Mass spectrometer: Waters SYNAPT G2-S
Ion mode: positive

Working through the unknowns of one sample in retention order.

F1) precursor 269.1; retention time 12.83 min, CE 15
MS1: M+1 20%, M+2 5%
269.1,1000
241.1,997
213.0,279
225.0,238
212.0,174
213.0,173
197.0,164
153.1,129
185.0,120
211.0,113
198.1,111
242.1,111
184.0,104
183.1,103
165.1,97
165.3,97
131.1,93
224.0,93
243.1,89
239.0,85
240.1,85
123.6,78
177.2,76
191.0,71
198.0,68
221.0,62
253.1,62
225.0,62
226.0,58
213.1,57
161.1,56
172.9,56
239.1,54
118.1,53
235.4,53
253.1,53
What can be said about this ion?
Ion formula probably C17H17OS+. A better scan would help confirm this.

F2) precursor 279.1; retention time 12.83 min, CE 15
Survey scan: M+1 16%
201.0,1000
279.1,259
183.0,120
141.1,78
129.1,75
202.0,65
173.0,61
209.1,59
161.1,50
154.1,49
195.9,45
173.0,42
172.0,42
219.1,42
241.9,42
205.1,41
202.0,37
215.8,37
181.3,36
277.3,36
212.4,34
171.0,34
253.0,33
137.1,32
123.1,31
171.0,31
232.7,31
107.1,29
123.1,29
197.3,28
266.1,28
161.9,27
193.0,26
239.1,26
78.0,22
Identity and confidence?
Composition C18H16OP+; not identified further. A better scan would help confirm this.

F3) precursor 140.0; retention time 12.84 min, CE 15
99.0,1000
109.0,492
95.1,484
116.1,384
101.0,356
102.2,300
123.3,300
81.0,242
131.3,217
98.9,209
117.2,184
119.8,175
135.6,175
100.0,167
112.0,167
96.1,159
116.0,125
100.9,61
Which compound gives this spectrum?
Reads as inorganic or metal-containing ion. A better scan would help confirm this.

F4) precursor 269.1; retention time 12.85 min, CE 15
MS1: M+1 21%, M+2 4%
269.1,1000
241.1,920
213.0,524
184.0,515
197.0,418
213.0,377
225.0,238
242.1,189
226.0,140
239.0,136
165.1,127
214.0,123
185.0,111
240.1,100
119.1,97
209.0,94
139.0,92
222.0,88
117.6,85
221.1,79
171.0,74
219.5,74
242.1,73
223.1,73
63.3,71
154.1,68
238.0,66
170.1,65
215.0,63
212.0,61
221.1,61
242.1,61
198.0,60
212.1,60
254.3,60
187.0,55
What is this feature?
Ion formula probably C17H17OS+. A better scan would help confirm this.

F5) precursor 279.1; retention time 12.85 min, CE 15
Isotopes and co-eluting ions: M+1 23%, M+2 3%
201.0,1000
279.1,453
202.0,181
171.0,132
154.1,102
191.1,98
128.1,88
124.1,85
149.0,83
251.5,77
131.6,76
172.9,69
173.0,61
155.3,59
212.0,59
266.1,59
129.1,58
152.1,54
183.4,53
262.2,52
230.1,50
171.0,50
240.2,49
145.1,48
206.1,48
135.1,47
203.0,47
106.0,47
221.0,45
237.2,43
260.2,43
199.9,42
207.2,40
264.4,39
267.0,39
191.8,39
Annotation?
Composition C18H16OP+; not identified further. A better scan would help confirm this.

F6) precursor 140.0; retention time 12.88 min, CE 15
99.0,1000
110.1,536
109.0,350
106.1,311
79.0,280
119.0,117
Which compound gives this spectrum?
Reads as inorganic or metal-containing ion. A better scan would help confirm this.

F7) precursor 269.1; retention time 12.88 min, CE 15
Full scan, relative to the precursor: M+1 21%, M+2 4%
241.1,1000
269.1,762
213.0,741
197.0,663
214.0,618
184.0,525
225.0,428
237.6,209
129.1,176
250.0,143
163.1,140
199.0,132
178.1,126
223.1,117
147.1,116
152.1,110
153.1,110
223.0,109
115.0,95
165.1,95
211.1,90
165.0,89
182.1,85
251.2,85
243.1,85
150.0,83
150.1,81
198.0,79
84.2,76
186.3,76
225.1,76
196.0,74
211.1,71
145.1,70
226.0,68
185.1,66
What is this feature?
Ion formula probably C17H17OS+. A better scan would help confirm this.

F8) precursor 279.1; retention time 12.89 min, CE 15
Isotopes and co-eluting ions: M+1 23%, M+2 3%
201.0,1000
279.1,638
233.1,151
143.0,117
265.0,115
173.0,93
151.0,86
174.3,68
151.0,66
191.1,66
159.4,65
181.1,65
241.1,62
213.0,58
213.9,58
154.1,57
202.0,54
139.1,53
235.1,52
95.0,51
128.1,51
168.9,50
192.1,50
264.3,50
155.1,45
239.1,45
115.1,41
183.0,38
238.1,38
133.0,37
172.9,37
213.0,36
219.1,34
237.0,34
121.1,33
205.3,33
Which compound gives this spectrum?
Composition C18H16OP+; not identified further. A better scan would help confirm this.

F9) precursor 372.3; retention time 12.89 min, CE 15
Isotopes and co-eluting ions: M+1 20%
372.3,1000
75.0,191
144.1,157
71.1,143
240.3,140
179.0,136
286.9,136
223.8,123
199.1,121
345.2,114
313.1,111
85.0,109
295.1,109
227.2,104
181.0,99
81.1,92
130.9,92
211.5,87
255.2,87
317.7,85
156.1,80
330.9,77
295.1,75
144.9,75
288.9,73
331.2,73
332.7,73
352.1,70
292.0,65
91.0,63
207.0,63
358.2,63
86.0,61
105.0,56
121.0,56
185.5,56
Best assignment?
Ion formula probably C21H42NO4+. The call may need more than this one scan.

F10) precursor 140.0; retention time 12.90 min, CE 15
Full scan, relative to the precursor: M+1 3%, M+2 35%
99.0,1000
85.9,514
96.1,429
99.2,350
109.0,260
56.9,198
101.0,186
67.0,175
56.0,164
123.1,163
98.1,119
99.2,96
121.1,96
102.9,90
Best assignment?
Reads as inorganic or metal-containing ion. A better scan would help confirm this.

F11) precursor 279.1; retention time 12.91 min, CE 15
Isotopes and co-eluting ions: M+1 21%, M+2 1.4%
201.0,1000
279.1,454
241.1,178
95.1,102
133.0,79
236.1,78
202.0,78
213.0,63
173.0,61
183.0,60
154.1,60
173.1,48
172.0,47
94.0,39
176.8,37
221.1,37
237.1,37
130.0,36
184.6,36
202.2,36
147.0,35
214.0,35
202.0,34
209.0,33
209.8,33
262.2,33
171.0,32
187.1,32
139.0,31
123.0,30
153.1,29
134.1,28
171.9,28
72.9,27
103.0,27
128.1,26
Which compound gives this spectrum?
Composition C18H16OP+; not identified further. A better scan would help confirm this.

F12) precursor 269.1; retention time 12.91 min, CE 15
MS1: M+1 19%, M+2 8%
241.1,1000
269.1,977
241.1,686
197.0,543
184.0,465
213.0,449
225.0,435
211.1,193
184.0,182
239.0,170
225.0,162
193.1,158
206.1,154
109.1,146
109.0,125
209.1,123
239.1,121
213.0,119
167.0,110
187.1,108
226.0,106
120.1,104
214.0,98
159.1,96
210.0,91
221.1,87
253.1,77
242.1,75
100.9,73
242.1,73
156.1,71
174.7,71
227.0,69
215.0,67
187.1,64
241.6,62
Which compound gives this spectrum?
Ion formula probably C17H17OS+. A better scan would help confirm this.

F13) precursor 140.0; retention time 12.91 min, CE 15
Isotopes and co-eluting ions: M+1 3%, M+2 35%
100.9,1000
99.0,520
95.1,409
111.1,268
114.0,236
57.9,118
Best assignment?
Reads as inorganic or metal-containing ion. A better scan would help confirm this.

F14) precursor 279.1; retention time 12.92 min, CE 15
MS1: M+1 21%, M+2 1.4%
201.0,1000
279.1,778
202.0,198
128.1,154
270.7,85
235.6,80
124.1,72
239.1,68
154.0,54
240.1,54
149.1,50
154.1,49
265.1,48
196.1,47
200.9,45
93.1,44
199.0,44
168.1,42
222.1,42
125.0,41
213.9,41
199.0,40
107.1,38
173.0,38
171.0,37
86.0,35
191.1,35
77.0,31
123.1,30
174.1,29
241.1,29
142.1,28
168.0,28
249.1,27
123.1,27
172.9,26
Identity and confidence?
Composition C18H16OP+; not identified further. A better scan would help confirm this.

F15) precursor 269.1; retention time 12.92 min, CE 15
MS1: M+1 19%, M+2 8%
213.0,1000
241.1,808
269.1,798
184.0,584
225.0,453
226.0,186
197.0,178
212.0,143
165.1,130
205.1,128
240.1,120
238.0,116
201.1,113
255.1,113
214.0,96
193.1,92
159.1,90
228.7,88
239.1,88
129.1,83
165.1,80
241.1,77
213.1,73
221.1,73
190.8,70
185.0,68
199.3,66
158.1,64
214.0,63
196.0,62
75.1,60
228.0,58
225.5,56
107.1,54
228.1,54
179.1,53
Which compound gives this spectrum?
Ion formula probably C17H17OS+. A better scan would help confirm this.

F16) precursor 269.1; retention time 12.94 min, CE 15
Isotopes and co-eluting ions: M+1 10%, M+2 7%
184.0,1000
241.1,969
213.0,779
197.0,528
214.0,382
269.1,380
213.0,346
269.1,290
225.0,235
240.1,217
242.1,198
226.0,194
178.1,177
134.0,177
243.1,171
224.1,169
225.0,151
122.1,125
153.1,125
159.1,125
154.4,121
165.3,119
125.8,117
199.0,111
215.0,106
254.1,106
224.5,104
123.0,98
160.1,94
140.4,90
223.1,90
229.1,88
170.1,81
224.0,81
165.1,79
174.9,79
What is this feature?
Ion formula probably C17H17OS+. A better scan would help confirm this.
